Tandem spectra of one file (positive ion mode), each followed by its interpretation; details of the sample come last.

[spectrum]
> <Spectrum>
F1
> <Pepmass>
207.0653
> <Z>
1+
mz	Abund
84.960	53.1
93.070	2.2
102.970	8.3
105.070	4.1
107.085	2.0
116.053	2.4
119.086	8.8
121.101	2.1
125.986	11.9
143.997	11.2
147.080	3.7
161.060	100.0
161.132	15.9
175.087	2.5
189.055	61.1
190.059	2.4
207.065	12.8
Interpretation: Ion C11H11O4+, likely [M+H]+ of C11H10O4; structure open. (p = 0.86). Observed at 2.4 min.
Peak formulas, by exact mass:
- 105.070 = C8H9+
- 119.086 = C9H11+ (C2O4 lost)
- 161.060 = C10H9O2+ (CH2O2 lost)
- 189.055 = C11H9O3+ (H2O lost)
- 207.065 = C11H11O4+ precursor

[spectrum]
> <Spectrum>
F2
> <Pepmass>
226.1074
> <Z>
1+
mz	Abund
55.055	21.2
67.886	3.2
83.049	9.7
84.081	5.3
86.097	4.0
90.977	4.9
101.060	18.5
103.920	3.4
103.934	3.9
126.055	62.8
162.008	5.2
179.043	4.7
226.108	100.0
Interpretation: Best ion formula, uncertain: C11H16NO4+. (p = 0.63). Observed at 2.4 min.
Peak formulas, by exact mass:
- 55.055 = C4H7+
- 83.049 = C5H7O+
- 84.081 = C5H10N+
- 86.097 = C5H12N+
- 101.060 = C5H9O2+
- 126.055 = C6H8NO2+
- 226.108 = C11H16NO4+ precursor
Ranked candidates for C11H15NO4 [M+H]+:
- 5-(3-hydroxy-2-methyl-4-oxo-1-pyridinyl)pentanoic acid, Cc1c(O)c(=O)ccn1CCCCC(=O)O (0.35)
- something else (0.65)

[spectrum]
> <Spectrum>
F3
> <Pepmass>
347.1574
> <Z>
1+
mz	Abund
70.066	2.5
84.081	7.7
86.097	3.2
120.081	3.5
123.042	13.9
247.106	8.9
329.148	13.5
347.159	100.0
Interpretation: Best ion formula, uncertain: C16H24N2NaO5+. Another ion of the same compound would help confirm this. (p = 0.90). Observed at 2.4 min.
Peak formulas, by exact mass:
- 70.066 = C4H8N+
- 84.081 = C5H10N+
- 86.097 = C5H12N+
- 120.081 = C8H10N+
- 123.042 = C5H8NaO2+
- 247.106 = C11H16N2NaO3+
- 329.148 = C16H22N2NaO4+ (H2O lost)
- 347.159 = C16H24N2NaO5+ precursor

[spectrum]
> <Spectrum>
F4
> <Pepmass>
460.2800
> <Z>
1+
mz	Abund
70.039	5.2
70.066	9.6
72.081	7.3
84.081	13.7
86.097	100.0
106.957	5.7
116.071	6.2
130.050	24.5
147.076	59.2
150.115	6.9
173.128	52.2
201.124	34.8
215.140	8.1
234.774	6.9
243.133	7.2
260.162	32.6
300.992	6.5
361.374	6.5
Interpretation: Small ions: 147.076 C5H11N2O3+, 130.050 C5H8NO3+, 116.071 C5H10NO2+, 86.097 C5H12N+, 84.081 C5H10N+, 72.081 C4H10N+, 70.066 C4H8N+. Ranked ion formulas (unconfirmed): C25H38N3O5+ (score 0.39, explains 83%). Observed at 2.4 min.

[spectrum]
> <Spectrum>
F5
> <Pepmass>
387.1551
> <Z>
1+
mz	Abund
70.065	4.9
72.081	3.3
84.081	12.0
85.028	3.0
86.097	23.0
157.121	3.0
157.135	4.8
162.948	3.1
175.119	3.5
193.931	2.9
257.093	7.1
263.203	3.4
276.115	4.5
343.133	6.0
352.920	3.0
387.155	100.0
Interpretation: Small ions: 86.097 C5H12N+, 85.028 C4H5O2+, 84.081 C5H10N+, 72.081 C4H10N+, 70.065 C4H8N+. Observed at 2.4 min.

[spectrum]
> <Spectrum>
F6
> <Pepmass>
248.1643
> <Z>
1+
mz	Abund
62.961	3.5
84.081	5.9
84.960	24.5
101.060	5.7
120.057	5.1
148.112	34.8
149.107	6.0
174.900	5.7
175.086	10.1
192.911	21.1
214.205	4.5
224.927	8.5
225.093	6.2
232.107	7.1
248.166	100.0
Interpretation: Best ion formula, uncertain: C15H22NO2+. Observed at 2.4 min.

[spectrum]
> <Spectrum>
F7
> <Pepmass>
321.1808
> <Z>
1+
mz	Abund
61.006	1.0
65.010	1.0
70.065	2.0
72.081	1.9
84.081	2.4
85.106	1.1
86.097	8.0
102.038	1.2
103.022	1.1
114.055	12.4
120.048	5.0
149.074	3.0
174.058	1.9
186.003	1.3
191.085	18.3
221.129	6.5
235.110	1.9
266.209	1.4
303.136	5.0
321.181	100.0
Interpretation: Small ions: 114.055 C5H8NO2+, 86.097 C5H12N+, 84.081 C5H10N+, 72.081 C4H10N+, 70.065 C4H8N+. Ranked ion formulas (unconfirmed): C17H25N2O4+ (score 0.36, explains 51%). Observed at 2.4 min.

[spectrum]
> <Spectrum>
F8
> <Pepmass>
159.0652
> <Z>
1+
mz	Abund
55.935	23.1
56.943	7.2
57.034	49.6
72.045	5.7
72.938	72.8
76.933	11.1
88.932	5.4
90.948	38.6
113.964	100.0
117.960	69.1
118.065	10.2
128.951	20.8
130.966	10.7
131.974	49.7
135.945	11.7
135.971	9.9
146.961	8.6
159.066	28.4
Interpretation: Best ion formula, uncertain: C7H11O4+. A better scan would help confirm this. Much of the strong signal is not assigned to this ion. Observed at 2.5 min.

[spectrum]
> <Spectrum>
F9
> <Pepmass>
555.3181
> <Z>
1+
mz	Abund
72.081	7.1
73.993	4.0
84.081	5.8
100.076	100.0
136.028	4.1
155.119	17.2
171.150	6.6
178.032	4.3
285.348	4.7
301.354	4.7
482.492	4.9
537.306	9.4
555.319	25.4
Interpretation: Best ion formula, uncertain: C30H43N4O6+. A better scan would help confirm this. (p = 0.69). Observed at 2.5 min.
Peak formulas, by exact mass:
- 72.081 = C4H10N+
- 84.081 = C5H10N+
- 100.076 = C5H10NO+
- 155.119 = C8H15N2O+
- 171.150 = C9H19N2O+
- 537.306 = C30H41N4O5+ (H2O lost)
- 555.319 = C30H43N4O6+ precursor

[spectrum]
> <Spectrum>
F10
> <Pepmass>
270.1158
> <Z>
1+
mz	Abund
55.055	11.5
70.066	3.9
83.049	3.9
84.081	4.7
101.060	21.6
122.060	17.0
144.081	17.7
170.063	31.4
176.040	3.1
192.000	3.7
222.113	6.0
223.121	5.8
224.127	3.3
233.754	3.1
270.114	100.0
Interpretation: Losses from the precursor: CH4S to 222.113. Ranked ion formulas (unconfirmed): C13H20NO3S+ (score 0.80, explains 82%). If right, neutral C13H19NO3S, [M+H]+. Assuming C13H20NO3S+: main product ions: 222.113 C12H16NO3+, 170.063 C8H12NOS+, 144.081 C10H10N+, 122.060 C7H8NO+, 101.060 C5H9O2+, 84.081 C5H10N+, 83.049 C5H7O+, 70.066 C4H8N+, 55.055 C4H7+. Observed at 2.5 min.

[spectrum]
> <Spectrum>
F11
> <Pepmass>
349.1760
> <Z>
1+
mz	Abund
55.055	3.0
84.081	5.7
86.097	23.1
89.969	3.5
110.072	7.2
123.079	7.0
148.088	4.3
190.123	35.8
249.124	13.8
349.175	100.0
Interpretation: Small ions: 86.097 C5H12N+, 84.081 C5H10N+, 55.055 C4H7+. Observed at 2.5 min.

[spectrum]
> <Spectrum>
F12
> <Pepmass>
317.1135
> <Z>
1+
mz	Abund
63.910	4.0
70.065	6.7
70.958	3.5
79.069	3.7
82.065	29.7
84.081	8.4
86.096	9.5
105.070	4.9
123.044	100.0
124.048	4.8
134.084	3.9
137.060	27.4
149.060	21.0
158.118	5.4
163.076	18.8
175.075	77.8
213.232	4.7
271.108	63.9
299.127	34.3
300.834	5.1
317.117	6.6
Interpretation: Best ion formula, uncertain: C16H17N2O5+. (p = 0.68). Observed at 2.5 min.
Peak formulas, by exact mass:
- 70.065 = C4H8N+
- 82.065 = C5H8N+
- 84.081 = C5H10N+
- 105.070 = C8H9+
- 123.044 = C7H7O2+
- 137.060 = C8H9O2+
- 149.060 = C9H9O2+
- 163.076 = C10H11O2+
- 175.075 = C11H11O2+
- 271.108 = C15H15N2O3+ (CH2O2 lost)

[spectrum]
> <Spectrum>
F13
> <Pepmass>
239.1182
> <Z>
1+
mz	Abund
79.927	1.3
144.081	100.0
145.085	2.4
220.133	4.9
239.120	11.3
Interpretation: Ion C15H15N2O+, likely [M+H]+ of C15H14N2O; structure open. (p = 0.83). Observed at 2.5 min.
Peak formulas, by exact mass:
- 144.081 = C10H10N+ (C5H5NO lost)
- 239.120 = C15H15N2O+ precursor

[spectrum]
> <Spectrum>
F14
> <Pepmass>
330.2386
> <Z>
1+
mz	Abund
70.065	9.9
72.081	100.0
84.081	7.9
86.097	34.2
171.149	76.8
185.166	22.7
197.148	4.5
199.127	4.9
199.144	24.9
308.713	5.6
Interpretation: Ion C16H32N3O4+, likely [M+H]+ of C16H31N3O4; structure open. (p = 0.98). Observed at 2.5 min.
Peak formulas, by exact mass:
- 70.065 = C4H8N+
- 72.081 = C4H10N+
- 84.081 = C5H10N+
- 86.097 = C5H12N+
- 171.149 = C9H19N2O+
- 185.166 = C10H21N2O+
- 199.144 = C10H19N2O2+
Ranked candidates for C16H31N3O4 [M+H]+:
- Val-Val-Leu, CC(C)CC(NC(=O)C(NC(=O)C(N)C(C)C)C(C)C)C(=O)O (0.29)
- Val-Val-Ile, CCC(C)C(NC(=O)C(NC(=O)C(N)C(C)C)C(C)C)C(=O)O (0.18)
- something else (0.53)

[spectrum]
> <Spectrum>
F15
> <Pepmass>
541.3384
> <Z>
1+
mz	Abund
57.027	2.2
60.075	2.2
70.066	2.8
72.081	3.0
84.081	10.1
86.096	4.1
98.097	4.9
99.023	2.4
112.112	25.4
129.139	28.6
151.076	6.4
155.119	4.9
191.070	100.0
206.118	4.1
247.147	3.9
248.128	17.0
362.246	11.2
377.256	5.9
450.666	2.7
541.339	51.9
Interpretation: Ion C30H45N4O5+, likely [M+H]+ of C30H44N4O5; structure open. (p = 0.89). Observed at 2.6 min.
Peak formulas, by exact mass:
- 84.081 = C5H10N+
- 86.096 = C5H12N+
- 98.097 = C6H12N+
- 112.112 = C7H14N+
- 129.139 = C7H17N2+
- 151.076 = C9H11O2+
- 155.119 = C8H15N2O+
- 191.070 = C11H11O3+
- 206.118 = C12H16NO2+
- 248.128 = C14H18NO3+
- 377.256 = C20H33N4O3+
- 541.339 = C30H45N4O5+ precursor

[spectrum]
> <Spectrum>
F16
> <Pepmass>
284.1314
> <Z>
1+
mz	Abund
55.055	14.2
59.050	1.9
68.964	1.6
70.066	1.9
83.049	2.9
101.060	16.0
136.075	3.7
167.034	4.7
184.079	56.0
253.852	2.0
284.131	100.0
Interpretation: Best ion formula, uncertain: C14H22NO3S+. (p = 0.69). Observed at 2.6 min.
Peak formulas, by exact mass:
- 55.055 = C4H7+
- 83.049 = C5H7O+
- 101.060 = C5H9O2+
- 136.075 = C8H10NO+
- 184.079 = C9H14NOS+
- 284.131 = C14H22NO3S+ precursor

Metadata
Sample origin: Rattus norvegicus
Acquired on: Q Exactive
Study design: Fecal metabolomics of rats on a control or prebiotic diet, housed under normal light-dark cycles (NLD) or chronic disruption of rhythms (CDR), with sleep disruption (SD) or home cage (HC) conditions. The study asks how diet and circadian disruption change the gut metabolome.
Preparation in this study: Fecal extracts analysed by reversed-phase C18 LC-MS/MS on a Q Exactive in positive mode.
Material: feces
Treatment: control diet
Title: ONR Primary - Rat - fecal
